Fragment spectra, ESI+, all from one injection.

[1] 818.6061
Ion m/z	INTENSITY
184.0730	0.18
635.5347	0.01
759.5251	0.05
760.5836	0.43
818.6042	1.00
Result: Tentative composition C48H85NO7P+. It comes off at 7.3 min.

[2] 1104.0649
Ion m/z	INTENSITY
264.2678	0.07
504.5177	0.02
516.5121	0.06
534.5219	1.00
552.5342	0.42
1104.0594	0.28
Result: Fragment formulas: 516.5121 C35H66NO+, 264.2678 C18H34N+. Tentative composition C70H139N2O6+. Much of the strong signal is not assigned to this ion. It comes off at 7.3 min.

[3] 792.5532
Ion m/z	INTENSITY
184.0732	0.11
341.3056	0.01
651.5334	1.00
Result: Losses from the precursor: C2H8NO4P to 651.5334. The ion is C45H79NO8P+. It comes off at 7.0 min.

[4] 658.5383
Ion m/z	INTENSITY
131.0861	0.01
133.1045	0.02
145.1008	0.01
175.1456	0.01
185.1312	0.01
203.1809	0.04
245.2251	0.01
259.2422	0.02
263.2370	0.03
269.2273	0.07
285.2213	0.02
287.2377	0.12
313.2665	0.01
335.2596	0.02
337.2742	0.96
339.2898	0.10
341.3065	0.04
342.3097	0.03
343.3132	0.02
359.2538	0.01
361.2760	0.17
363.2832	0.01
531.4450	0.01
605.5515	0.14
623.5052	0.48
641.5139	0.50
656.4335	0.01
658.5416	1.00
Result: Losses from the precursor: NH3 to 641.5139, H2O + NH3 to 623.5052. Fragments: 641.5139 C41H69O5+, 623.5052 C41H67O4+, 337.2742 C21H37O3+. Tentative composition C41H72NO5+. It comes off at 7.3 min.

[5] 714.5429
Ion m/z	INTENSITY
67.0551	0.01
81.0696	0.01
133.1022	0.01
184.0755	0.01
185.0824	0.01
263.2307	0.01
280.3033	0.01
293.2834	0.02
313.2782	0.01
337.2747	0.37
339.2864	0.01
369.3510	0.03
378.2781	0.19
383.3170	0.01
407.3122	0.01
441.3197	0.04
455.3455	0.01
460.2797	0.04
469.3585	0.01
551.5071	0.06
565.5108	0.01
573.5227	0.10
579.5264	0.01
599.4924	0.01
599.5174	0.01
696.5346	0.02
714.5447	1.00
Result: Losses from the precursor: C2H8NO4P to 573.5227. Assigned ions: 573.5227 C38H69O3+, 337.2747 C21H37O3+. Tentative composition C40H77NO7P+. It comes off at 7.2 min.

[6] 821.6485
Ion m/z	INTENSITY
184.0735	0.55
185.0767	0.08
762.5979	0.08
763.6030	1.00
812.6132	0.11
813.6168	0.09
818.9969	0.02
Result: Tentative composition C46H91N2NaO6P+. Another ion of the same compound would help confirm this. It comes off at 7.3 min.

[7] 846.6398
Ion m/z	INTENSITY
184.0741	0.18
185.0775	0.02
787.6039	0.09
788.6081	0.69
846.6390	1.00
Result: Tentatively the lipid PC O-42:7 (C50H88NO7P, [M+H]+). This scan alone may not settle the call. It comes off at 7.2 min.

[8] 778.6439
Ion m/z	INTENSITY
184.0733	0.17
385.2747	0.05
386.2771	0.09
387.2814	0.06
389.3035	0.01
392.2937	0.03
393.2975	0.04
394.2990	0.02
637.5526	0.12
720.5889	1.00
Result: Tentatively the lipid SM 37:1;O3 (C42H85N2O7P, [M+NH4]+). This scan alone may not settle the call. It comes off at 7.2 min.

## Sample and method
Sample origin: Homo sapiens
Run details: clinical group: bipolar disorder (type I); method: positive mode QTOF; material: fasted plasma
Title: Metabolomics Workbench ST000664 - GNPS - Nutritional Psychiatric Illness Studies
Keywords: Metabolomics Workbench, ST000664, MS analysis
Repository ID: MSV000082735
